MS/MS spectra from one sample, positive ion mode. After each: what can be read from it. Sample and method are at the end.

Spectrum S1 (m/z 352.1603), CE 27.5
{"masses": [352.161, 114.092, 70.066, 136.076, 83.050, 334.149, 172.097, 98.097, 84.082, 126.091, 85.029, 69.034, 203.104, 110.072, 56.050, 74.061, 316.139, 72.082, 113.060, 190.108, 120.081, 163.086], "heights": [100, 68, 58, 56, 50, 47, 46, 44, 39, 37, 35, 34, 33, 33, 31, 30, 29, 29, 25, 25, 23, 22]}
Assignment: Tentative composition C14H26NO9+. Confidence 0.84.
Peaks: 56.050: C3H6N+; 69.034: C4H5O+; 70.066: C4H8N+; 72.082: C4H10N+; 74.061: C3H8NO+; 83.050: C5H7O+; 84.082: C5H10N+; 85.029: C4H5O2+; 98.097: C6H12N+; 113.060: C6H9O2+; 114.092: C6H12NO+; 120.081: C8H10N+; 126.091: C7H12NO+; 136.076: C8H10NO+; 172.097: C8H14NO3+; 190.108: C8H16NO4+; 352.161: precursor

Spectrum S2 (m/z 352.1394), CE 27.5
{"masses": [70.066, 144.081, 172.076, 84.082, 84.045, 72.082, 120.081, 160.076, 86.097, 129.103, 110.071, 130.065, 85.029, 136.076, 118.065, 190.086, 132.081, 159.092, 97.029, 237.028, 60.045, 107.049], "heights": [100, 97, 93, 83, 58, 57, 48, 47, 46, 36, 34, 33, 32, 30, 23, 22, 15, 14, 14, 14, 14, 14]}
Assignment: Tentative composition C17H22NO7+. Confidence 0.78.
Peaks: 60.045: C2H6NO+; 70.066: C4H8N+; 72.082: C4H10N+; 84.045: C4H6NO+; 84.082: C5H10N+; 85.029: C4H5O2+; 86.097: C5H12N+; 97.029: C5H5O2+; 107.049: C7H7O+; 118.065: C8H8N+; 120.081: C8H10N+; 130.065: C9H8N+; 132.081: C9H10N+; 136.076: C8H10NO+; 144.081: C10H10N+; 160.076: C10H10NO+; 172.076: C11H10NO+; 190.086: C11H12NO2+; 237.028: C10H7NO6+•

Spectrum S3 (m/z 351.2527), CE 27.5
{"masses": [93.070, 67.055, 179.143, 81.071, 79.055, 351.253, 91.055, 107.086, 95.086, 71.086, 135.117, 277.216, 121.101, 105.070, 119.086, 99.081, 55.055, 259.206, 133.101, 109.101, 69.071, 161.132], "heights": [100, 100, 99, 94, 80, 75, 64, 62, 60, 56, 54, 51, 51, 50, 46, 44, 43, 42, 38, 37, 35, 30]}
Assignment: Tentatively the lipid MG 18:3;O (C21H36O5, [M+H-H2O]+). Confidence 0.64.
Peaks: 55.055: C4H7+; 67.055: C5H7+; 69.071: C5H9+; 71.086: C5H11+; 79.055: C6H7+; 81.071: C6H9+; 91.055: C7H7+; 93.070: C7H9+; 95.086: C7H11+; 99.081: C6H11O+; 105.070: C8H9+; 107.086: C8H11+; 109.101: C8H13+; 119.086: C9H11+; 121.101: C9H13+; 133.101: C10H13+; 135.117: C10H15+; 161.132: C12H17+; 179.143: C12H19O+; 259.206: C18H27O+; 277.216: C18H29O2+; 351.253: precursor

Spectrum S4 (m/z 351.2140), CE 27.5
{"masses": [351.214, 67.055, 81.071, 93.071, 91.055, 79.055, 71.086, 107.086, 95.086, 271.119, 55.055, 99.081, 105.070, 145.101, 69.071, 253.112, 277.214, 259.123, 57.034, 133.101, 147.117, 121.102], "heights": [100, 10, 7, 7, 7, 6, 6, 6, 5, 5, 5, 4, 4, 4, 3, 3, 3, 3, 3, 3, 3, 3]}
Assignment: Tentative composition C18H32NaO5+. The call may need more than this one scan. Confidence 0.63.
Peaks: 55.055: C4H7+; 57.034: C3H5O+; 67.055: C5H7+; 69.071: C5H9+; 71.086: C5H11+; 79.055: C6H7+; 81.071: C6H9+; 91.055: C7H7+; 93.071: C7H9+; 95.086: C7H11+; 99.081: C6H11O+; 105.070: C8H9+; 107.086: C8H11+; 121.102: C9H13+; 133.101: C10H13+; 145.101: C11H13+; 147.117: C11H15+; 277.214: C16H30NaO2+; 351.214: precursor

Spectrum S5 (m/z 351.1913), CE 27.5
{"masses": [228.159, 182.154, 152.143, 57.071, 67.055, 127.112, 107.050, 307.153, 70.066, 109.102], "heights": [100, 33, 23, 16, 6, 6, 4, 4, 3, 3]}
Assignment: Likely formula C18H27N2O5 ([M]+, ion C18H27N2O5+). Confidence 0.81.
Candidates for C18H27N2O5 [M]+, with the chance of each: CCCCCCCC(=O)NC(CC[n+]1cccc(C(=O)O)c1)C(=O)O (in silico), p=0.17; not listed, p=0.83
Peaks: 57.071: C4H9+; 67.055: C5H7+; 107.050: C7H7O+; 127.112: C8H15O+; 152.143: C10H18N+; 182.154: C11H20NO+; 228.159: C12H22NO3+

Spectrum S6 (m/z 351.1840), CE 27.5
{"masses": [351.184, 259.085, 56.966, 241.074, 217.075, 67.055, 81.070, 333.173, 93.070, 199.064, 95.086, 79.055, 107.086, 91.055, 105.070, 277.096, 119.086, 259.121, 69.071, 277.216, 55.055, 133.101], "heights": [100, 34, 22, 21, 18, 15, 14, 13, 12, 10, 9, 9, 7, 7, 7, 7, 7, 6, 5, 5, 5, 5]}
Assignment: Small ions: 133.101 C10H13+, 119.086 C9H11+, 107.086 C8H11+, 105.070 C8H9+, 95.086 C7H11+, 93.070 C7H9+, 91.055 C7H7+, 81.070 C6H9+, 79.055 C6H7+. Commonly read as 91.055 (benzyl or tropylium), though other structures fit.

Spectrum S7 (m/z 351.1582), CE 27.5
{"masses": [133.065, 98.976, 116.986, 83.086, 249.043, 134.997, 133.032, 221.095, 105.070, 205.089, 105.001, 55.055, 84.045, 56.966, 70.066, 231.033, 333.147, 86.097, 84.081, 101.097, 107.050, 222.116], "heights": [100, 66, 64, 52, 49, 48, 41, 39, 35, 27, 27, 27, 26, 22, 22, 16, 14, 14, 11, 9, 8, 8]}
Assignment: Small ions: 107.050 C7H7O+, 105.070 C8H9+, 101.097 C6H13O+, 86.097 C5H12N+, 84.081 C5H10N+, 84.045 C4H6NO+, 83.086 C6H11+. Commonly read as 84.045 (glutamate or glutamine fragment), though other structures fit.

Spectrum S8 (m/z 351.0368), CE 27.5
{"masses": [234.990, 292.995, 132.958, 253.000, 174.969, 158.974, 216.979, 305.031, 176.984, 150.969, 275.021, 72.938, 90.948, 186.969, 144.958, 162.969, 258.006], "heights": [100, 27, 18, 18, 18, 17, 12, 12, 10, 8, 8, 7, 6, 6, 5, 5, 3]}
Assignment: Probably not a sample metabolite as such: iron adduct ion, FeC11H19O9+. Confidence 0.83.

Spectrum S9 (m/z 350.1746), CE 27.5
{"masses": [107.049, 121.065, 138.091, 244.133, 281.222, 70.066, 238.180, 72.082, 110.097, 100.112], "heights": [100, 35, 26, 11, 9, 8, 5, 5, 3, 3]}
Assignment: Tentative composition C22H24NO3+. Confidence 0.57.
Peaks: 70.066: C4H8N+; 72.082: C4H10N+; 107.049: C7H7O+; 121.065: C8H9O+; 138.091: C8H12NO+; 244.133: C15H18NO2+

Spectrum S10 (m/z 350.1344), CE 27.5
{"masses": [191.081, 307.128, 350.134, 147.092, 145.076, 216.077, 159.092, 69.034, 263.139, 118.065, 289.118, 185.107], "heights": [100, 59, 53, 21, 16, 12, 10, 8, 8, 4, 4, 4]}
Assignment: Likely formula C16H19N3O6 ([M+H]+, ion C16H20N3O6+). Confidence 0.76.
Peaks: 69.034: C4H5O+; 118.065: C8H8N+; 145.076: C9H9N2+; 147.092: C9H11N2+; 159.092: C10H11N2+; 191.081: C10H11N2O2+; 216.077: C11H10N3O2+; 350.134: precursor

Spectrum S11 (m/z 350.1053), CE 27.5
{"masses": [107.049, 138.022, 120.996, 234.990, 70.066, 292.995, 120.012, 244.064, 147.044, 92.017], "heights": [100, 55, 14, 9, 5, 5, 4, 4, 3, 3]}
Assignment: Formula candidates: C17H20NO5S+ 0.44. Small ions: 107.049 C7H7O+.

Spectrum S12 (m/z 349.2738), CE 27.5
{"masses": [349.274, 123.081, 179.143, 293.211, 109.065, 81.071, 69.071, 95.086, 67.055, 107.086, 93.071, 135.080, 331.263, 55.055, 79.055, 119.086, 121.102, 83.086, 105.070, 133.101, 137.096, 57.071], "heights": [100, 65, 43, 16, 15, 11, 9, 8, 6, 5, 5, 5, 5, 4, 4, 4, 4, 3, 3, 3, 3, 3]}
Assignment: [M+H]+ of C22H36O3; a weak lead is 12,15-Epoxy-13,14-dimethyleicosa-10,12,14-trienoic acid, CCCCCc1oc(C=CCCCCCCCCC(=O)O)c(C)c1C or something close to it. Confidence 0.54.
Candidates for C22H36O3 [M+H]+, with the chance of each: 12,15-Epoxy-13,14-dimethyleicosa-10,12,14-trienoic acid, CCCCCc1oc(C=CCCCCCCCCC(=O)O)c(C)c1C, p=0.54; not listed, p=0.46
Peaks: 55.055: C4H7+; 57.071: C4H9+; 67.055: C5H7+; 69.071: C5H9+; 79.055: C6H7+; 81.071: C6H9+; 83.086: C6H11+; 93.071: C7H9+; 95.086: C7H11+; 105.070: C8H9+; 107.086: C8H11+; 109.065: C7H9O+; 119.086: C9H11+; 121.102: C9H13+; 123.081: C8H11O+; 133.101: C10H13+; 135.080: C9H11O+; 137.096: C9H13O+; 179.143: C12H19O+; 293.211: C18H29O3+; 349.274: precursor

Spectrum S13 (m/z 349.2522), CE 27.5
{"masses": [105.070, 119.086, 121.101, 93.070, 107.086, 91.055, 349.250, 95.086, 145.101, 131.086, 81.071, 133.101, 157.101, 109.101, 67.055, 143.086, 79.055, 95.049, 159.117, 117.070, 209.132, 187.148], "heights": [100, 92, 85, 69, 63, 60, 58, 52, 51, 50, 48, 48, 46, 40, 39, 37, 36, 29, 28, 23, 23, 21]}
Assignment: Formula candidates: C25H33O+ 0.86. Assuming C25H33O+: fragment formulas: 209.132 C16H17+, 187.148 C14H19+, 159.117 C12H15+, 157.101 C12H13+, 145.101 C11H13+, 143.086 C11H11+, 133.101 C10H13+, 131.086 C10H11+, 121.101 C9H13+, 119.086 C9H11+, 117.070 C9H9+, 109.101 C8H13+, 107.086 C8H11+, 105.070 C8H9+, 95.086 C7H11+, 95.049 C6H7O+, 93.070 C7H9+, 91.055 C7H7+, 81.071 C6H9+, 79.055 C6H7+, 67.055 C5H7+.

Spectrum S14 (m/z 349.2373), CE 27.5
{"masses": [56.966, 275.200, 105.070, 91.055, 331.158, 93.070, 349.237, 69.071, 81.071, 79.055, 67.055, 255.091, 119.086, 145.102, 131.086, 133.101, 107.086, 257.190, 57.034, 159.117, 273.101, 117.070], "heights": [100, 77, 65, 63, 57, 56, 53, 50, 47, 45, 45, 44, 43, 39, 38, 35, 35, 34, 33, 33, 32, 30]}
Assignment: Ion formula C21H33O4+; adduct and structure open. Confidence 1.00.
Candidates for C21H34O5 [M+H-H2O]+, with the chance of each: CCC=CCC1C(=O)C=CC1CCCCCCCC(=O)OCC(O)CO, p=0.38; not listed, p=0.62
Peaks: 57.034: C3H5O+; 67.055: C5H7+; 69.071: C5H9+; 79.055: C6H7+; 81.071: C6H9+; 91.055: C7H7+; 93.070: C7H9+; 105.070: C8H9+; 107.086: C8H11+; 117.070: C9H9+; 119.086: C9H11+; 131.086: C10H11+; 133.101: C10H13+; 145.102: C11H13+; 159.117: C12H15+; 257.190: C18H25O+; 275.200: C18H27O2+; 349.237: precursor

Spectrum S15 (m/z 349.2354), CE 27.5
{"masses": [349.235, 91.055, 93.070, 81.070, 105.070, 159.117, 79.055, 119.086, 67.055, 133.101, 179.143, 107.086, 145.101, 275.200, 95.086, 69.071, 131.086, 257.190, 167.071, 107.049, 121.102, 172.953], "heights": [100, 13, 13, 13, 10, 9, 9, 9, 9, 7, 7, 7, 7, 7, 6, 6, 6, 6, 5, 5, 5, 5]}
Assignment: Small ions: 133.101 C10H13+, 131.086 C10H11+, 121.102 C9H13+, 119.086 C9H11+, 107.086 C8H11+, 107.049 C7H7O+, 105.070 C8H9+, 95.086 C7H11+, 93.070 C7H9+, 91.055 C7H7+, 81.070 C6H9+, 79.055 C6H7+. Commonly read as 91.055 (benzyl or tropylium), though other structures fit.

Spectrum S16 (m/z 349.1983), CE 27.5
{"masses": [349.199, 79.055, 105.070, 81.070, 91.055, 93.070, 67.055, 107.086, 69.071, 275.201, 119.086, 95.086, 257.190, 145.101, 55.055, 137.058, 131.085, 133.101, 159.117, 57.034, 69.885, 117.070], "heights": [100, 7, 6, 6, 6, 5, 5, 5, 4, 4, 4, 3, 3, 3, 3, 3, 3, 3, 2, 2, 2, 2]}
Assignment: Likely formula C18H30O5 ([M+Na]+, ion C18H30NaO5+). Confidence 0.80.
Peaks: 55.055: C4H7+; 57.034: C3H5O+; 67.055: C5H7+; 69.071: C5H9+; 79.055: C6H7+; 81.070: C6H9+; 91.055: C7H7+; 93.070: C7H9+; 95.086: C7H11+; 105.070: C8H9+; 107.086: C8H11+; 117.070: C9H9+; 119.086: C9H11+; 131.085: C10H11+; 133.101: C10H13+; 137.058: C6H10NaO2+; 145.101: C11H13+; 159.117: C12H15+; 257.190: C18H25O+; 275.201: C18H27O2+; 349.199: precursor

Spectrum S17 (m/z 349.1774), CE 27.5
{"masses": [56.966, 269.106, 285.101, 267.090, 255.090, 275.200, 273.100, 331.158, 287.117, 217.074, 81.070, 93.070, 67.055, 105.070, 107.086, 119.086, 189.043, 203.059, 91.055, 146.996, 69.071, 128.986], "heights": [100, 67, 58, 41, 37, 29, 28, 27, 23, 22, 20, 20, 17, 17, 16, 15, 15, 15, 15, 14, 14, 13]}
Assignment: Reads as metal adduct ion. Confidence 0.51.

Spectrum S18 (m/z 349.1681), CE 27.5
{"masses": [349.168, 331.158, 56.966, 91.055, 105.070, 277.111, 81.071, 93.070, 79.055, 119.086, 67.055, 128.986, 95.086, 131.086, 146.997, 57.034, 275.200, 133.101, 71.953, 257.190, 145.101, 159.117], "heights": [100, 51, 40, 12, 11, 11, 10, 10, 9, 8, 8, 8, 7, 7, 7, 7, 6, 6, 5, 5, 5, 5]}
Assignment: Neutral losses: H2O to 331.158. Small ions: 159.117 C12H15+, 145.101 C11H13+, 133.101 C10H13+, 131.086 C10H11+, 119.086 C9H11+, 105.070 C8H9+, 95.086 C7H11+, 93.070 C7H9+, 91.055 C7H7+, 81.071 C6H9+, 79.055 C6H7+. Commonly read as 91.055 (benzyl or tropylium), though other structures fit.

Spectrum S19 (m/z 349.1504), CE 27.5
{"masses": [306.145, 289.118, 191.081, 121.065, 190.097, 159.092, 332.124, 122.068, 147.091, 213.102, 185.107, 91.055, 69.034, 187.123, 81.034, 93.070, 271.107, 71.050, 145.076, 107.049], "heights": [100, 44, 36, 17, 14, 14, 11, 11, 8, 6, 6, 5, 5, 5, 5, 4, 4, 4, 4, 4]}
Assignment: Likely formula C16H20N4O5 ([M+H]+, ion C16H21N4O5+).

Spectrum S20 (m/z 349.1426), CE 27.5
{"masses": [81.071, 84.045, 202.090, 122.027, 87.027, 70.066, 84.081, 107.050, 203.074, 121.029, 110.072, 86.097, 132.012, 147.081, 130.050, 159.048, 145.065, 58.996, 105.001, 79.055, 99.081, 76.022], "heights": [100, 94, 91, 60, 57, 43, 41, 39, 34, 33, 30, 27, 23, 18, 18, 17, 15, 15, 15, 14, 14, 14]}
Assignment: Likely formula C14H24N2O6S ([M+H]+, ion C14H25N2O6S+). Likely class: Carboxylic acids and derivatives. Confidence 0.87.
Peaks: 58.996: C2H3S+; 70.066: C4H8N+; 76.022: C2H6NS+; 79.055: C6H7+; 81.071: C6H9+; 84.045: C4H6NO+; 84.081: C5H10N+; 86.097: C5H12N+; 87.027: C4H7S+; 99.081: C6H11O+; 105.001: C3H5O2S+; 107.050: C7H7O+; 121.029: C7H5O2+; 122.027: C3H8NO2S+; 130.050: C5H8NO3+; 132.012: C4H6NO2S+; 145.065: C10H9O+; 147.081: C10H11O+; 159.048: C7H11O2S+; 202.090: C9H16NO2S+; 203.074: C9H15O3S+

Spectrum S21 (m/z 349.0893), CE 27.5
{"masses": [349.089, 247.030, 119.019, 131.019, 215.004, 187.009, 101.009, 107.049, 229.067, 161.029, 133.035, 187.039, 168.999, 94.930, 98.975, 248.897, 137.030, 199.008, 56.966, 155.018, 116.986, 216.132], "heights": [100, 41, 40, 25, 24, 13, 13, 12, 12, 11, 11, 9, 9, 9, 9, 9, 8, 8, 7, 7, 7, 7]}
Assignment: Small ions: 107.049 C7H7O+.

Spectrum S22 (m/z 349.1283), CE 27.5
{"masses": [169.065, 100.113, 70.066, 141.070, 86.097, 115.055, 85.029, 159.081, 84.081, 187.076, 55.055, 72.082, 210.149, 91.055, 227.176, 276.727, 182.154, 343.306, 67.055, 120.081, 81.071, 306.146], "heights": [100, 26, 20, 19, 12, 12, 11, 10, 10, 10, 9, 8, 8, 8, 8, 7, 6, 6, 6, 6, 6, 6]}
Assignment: Neutral losses: C6H12O6 to 169.065. Small ions: 141.070 C11H9+, 120.081 C8H10N+, 115.055 C9H7+, 100.113 C6H14N+, 91.055 C7H7+, 86.097 C5H12N+, 85.029 C4H5O2+, 84.081 C5H10N+, 81.071 C6H9+.

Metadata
Source given for the study: Cucurbita moschata
Acquired on: Q Exactive
Study: Reference metabolome of Cucurbita moschata, several tissues, redundant spectra removed
